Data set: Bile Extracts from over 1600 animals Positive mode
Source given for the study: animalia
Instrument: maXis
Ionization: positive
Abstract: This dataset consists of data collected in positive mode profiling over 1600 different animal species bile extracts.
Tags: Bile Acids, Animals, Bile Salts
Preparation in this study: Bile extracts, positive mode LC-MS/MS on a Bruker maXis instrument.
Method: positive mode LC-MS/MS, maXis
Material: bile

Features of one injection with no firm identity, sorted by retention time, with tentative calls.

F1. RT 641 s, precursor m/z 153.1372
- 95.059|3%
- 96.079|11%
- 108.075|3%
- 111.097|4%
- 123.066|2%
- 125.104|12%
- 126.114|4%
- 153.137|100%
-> Composition C9H17N2+; not identified further. This scan alone may not settle the call.

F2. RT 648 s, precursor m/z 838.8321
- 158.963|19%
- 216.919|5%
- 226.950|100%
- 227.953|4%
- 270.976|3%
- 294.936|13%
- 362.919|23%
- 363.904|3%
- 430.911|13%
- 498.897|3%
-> Probably not a sample metabolite as such: salt cluster ion, C9H8O17F12P2Na7+.

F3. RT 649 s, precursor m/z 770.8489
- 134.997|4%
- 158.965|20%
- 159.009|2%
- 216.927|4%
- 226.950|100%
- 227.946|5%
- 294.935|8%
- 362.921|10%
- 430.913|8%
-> Probably not a sample metabolite as such: salt cluster ion, C11H7O18F6Na10+.
